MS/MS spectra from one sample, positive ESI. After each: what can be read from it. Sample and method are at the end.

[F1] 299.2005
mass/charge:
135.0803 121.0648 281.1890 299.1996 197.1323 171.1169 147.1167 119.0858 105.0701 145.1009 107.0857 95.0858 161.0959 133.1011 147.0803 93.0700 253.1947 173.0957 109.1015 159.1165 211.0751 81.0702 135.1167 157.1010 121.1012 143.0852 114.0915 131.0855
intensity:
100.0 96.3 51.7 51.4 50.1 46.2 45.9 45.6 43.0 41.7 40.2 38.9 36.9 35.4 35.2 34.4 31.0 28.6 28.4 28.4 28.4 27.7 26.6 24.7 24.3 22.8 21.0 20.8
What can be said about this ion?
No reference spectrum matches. Formula: undetermined. Small ions: 171.1169 C13H15+, 147.1167 C11H15+, 147.0803 C10H11O+, 135.1167 C10H15+, 135.0803 C9H11O+, 133.1011 C10H13+, 131.0855 C10H11+, 121.1012 C9H13+, 121.0648 C8H9O+, 119.0858 C9H11+, 109.1015 C8H13+, 107.0857 C8H11+, 105.0701 C8H9+, 95.0858 C7H11+, 93.0700 C7H9+, 81.0702 C6H9+. RT 3.0 min.

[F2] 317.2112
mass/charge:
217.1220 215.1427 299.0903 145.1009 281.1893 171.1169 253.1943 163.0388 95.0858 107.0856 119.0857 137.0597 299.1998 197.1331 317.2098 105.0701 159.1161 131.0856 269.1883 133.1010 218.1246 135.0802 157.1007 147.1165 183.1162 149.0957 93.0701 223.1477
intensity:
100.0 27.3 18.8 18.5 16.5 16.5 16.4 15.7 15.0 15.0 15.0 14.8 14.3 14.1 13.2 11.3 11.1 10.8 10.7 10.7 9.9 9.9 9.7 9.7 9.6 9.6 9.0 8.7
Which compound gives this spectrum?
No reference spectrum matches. Formula: undetermined. Small ions: 171.1169 C13H15+, 133.1010 C10H13+, 131.0856 C10H11+, 119.0857 C9H11+, 107.0856 C8H11+, 105.0701 C8H9+, 95.0858 C7H11+, 93.0701 C7H9+. RT 3.0 min.

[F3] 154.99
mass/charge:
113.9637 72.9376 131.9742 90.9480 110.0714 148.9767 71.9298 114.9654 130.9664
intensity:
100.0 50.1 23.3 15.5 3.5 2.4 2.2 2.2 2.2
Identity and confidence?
Likely inorganic or metal-containing ion. Confidence 0.80. RT 3.0 min.

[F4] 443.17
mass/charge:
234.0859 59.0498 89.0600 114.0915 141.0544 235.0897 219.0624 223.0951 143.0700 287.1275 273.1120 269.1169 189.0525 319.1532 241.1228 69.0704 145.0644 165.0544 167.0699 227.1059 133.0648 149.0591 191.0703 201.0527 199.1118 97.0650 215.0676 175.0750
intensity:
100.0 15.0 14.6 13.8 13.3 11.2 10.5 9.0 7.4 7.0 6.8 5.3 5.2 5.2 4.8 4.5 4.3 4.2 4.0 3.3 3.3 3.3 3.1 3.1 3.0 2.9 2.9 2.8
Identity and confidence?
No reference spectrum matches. Formula: undetermined. Small ions: 141.0544 C7H9O3+, 114.0915 C6H12NO+, 89.0600 C4H9O2+. RT 3.0 min.

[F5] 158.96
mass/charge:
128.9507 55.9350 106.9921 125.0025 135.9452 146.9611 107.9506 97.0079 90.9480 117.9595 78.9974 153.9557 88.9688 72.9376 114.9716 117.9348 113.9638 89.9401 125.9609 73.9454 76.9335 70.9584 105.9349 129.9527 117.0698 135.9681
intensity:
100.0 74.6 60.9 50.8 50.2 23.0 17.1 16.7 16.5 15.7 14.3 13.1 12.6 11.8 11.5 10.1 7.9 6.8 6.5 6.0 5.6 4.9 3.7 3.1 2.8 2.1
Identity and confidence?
Likely inorganic or metal-containing ion. Confidence 0.80. RT 3.0 min.

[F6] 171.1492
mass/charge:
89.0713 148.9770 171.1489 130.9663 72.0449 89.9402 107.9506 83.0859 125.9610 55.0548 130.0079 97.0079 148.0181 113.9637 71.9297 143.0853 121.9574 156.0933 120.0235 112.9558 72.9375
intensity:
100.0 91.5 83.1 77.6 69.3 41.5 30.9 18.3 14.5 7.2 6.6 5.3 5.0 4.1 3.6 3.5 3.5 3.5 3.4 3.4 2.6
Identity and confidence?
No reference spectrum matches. Formula: undetermined. Small ions: 89.0713 C3H9N2O+, 83.0859 C6H11+, 72.0449 C3H6NO+, 55.0548 C4H7+. RT 3.1 min.

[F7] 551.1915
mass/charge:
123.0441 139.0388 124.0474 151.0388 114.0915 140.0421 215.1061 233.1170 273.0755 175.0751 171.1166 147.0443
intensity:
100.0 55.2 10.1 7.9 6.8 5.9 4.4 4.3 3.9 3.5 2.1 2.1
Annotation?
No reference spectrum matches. Formula: undetermined. Small ions: 151.0388 C8H7O3+, 139.0388 C7H7O3+, 123.0441 C7H7O2+, 114.0915 C6H12NO+. RT 3.1 min.

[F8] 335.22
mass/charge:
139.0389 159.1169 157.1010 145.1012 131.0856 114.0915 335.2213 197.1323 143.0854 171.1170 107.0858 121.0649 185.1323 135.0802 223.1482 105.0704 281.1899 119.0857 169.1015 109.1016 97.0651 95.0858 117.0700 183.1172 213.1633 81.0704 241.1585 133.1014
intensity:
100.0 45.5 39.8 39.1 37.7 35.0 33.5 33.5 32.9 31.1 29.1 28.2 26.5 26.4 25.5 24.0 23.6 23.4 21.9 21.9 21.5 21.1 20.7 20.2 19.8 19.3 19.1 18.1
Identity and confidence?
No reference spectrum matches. Formula: undetermined. Small ions: 171.1170 C13H15+, 159.1169 C12H15+, 157.1010 C12H13+, 145.1012 C11H13+, 143.0854 C11H11+, 139.0389 C7H7O3+, 135.0802 C9H11O+, 133.1014 C10H13+, 131.0856 C10H11+, 121.0649 C8H9O+, 119.0857 C9H11+, 117.0700 C9H9+, 114.0915 C6H12NO+, 109.1016 C8H13+, 107.0858 C8H11+, 105.0704 C8H9+, 97.0651 C6H9O+, 95.0858 C7H11+, 81.0704 C6H9+. RT 3.1 min.

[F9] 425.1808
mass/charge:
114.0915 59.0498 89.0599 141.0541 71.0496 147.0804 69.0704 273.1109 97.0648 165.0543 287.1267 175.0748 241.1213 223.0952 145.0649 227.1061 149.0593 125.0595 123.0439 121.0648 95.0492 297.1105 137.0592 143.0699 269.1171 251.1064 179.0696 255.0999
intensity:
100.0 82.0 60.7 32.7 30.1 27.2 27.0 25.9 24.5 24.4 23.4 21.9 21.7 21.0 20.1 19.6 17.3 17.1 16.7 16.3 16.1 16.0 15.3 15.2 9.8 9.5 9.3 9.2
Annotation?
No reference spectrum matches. Formula: undetermined. Small ions: 147.0804 C10H11O+, 125.0595 C7H9O2+, 123.0439 C7H7O2+, 121.0648 C8H9O+, 114.0915 C6H12NO+, 97.0648 C6H9O+, 95.0492 C6H7O+, 89.0599 C4H9O2+, 71.0496 C4H7O+, 69.0704 C5H9+. Often a marker: 89.0599 (polyethylene glycol unit); isomers are possible. RT 3.0 min.

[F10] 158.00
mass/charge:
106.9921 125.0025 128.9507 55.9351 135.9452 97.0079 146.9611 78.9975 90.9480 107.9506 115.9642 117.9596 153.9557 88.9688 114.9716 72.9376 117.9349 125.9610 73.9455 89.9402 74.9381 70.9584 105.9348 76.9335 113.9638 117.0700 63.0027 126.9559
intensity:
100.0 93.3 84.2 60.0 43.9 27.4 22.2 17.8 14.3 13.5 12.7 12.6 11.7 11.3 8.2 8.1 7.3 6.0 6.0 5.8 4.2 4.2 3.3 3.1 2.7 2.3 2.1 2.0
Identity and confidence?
Likely inorganic or metal-containing ion. Confidence 0.80. RT 3.0 min.

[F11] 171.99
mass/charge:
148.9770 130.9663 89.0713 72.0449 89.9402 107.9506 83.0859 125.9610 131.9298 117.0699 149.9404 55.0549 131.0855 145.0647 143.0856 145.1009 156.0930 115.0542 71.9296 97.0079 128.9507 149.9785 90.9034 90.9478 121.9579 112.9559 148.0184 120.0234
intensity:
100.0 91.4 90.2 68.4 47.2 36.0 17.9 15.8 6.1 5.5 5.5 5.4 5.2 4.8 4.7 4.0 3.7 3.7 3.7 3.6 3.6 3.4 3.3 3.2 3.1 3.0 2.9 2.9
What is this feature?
Likely inorganic or metal-containing ion. Confidence 0.80. RT 3.1 min.

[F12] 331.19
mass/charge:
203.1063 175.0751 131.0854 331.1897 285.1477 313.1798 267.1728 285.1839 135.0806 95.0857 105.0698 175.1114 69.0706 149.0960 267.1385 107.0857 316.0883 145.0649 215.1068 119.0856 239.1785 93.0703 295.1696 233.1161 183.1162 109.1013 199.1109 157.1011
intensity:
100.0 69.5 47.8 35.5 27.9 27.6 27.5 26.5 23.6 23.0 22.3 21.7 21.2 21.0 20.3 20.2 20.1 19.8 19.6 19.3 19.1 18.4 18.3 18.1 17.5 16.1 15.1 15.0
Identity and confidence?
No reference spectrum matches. Formula: undetermined. Small ions: 157.1011 C12H13+, 149.0960 C10H13O+, 135.0806 C9H11O+, 131.0854 C10H11+, 119.0856 C9H11+, 109.1013 C8H13+, 107.0857 C8H11+, 105.0698 C8H9+, 95.0857 C7H11+, 93.0703 C7H9+. RT 3.1 min.

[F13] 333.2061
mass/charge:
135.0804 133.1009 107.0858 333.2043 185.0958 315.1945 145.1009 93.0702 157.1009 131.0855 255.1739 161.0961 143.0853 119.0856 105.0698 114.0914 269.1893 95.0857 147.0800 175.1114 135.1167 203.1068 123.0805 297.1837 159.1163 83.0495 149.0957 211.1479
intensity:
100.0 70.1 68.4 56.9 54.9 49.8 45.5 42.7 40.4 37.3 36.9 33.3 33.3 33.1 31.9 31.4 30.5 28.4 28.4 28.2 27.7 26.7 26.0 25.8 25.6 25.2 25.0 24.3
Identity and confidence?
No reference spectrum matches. Formula: undetermined. Small ions: 161.0961 C11H13O+, 143.0853 C11H11+, 135.1167 C10H15+, 135.0804 C9H11O+, 131.0855 C10H11+, 123.0805 C8H11O+, 119.0856 C9H11+, 114.0914 C6H12NO+, 107.0858 C8H11+, 105.0698 C8H9+, 95.0857 C7H11+, 93.0702 C7H9+, 83.0495 C5H7O+. RT 3.0 min.

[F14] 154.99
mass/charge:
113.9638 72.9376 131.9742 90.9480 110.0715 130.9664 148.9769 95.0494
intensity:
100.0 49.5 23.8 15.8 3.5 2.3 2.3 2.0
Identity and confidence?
Likely inorganic or metal-containing ion. Confidence 0.80. RT 3.1 min.

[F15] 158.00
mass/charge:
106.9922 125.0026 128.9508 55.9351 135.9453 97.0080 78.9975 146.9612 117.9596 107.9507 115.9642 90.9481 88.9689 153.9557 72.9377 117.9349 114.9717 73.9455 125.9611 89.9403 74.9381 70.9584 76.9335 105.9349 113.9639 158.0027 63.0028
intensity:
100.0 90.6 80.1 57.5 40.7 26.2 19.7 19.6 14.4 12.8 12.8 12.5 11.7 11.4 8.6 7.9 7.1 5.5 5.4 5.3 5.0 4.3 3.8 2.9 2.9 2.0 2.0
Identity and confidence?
Likely inorganic or metal-containing ion. Confidence 0.80. RT 3.1 min.

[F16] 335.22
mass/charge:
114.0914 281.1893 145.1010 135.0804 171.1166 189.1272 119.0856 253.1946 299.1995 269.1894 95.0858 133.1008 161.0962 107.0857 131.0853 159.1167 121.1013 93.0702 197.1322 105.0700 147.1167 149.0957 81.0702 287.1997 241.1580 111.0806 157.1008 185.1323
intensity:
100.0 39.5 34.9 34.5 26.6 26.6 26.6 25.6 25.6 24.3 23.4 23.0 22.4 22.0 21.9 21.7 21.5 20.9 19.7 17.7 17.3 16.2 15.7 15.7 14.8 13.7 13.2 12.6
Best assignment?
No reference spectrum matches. Formula: undetermined. Small ions: 171.1166 C13H15+, 159.1167 C12H15+, 147.1167 C11H15+, 145.1010 C11H13+, 135.0804 C9H11O+, 121.1013 C9H13+, 119.0856 C9H11+, 114.0914 C6H12NO+, 111.0806 C7H11O+, 107.0857 C8H11+, 105.0700 C8H9+, 95.0858 C7H11+, 93.0702 C7H9+, 81.0702 C6H9+. RT 3.0 min.

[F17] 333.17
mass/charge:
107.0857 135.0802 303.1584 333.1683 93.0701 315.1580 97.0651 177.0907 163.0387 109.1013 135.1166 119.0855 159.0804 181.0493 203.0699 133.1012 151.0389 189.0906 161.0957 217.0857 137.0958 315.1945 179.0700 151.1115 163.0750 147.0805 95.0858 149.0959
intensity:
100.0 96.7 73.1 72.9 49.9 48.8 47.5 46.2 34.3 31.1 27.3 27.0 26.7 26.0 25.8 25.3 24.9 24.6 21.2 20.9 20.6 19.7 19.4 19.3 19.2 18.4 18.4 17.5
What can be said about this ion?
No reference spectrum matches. Formula: undetermined. Small ions: 159.0804 C11H11O+, 151.0389 C8H7O3+, 149.0959 C10H13O+, 147.0805 C10H11O+, 135.0802 C9H11O+, 133.1012 C10H13+, 119.0855 C9H11+, 109.1013 C8H13+, 107.0857 C8H11+, 97.0651 C6H9O+, 95.0858 C7H11+, 93.0701 C7H9+. RT 3.1 min.

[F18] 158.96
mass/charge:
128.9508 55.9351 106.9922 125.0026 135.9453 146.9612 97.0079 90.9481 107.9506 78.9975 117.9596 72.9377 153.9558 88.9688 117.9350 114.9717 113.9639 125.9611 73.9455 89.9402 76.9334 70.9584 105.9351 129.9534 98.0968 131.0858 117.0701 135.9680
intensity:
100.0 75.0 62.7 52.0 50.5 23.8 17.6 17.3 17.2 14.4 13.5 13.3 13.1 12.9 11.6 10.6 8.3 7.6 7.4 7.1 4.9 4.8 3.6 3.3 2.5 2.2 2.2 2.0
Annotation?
Likely inorganic or metal-containing ion. Confidence 0.80. RT 3.1 min.

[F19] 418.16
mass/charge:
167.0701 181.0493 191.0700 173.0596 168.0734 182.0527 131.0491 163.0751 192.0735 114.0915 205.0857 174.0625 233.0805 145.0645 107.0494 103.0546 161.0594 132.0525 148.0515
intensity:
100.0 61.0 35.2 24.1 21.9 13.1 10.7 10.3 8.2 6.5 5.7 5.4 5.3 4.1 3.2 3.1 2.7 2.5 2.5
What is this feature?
Ion formula probably C18H26N4NaO4S+. The selected precursor is its M+1 isotope peak. Confidence 0.68. RT 3.1 min.

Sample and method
Source: Euphorbiaceae
Acquired on: Q-Exactive Plus
Study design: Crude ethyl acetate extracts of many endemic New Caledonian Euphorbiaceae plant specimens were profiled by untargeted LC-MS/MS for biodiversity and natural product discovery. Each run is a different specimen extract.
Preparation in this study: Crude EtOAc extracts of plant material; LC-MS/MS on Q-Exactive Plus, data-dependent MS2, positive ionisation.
Material: plant crude extract
Extract: ethyl acetate
Method: Q-Exactive Plus, ddMS2, positive mode
Setting: New Caledonia
Study: New Caledonian Euphorbiaceae part2
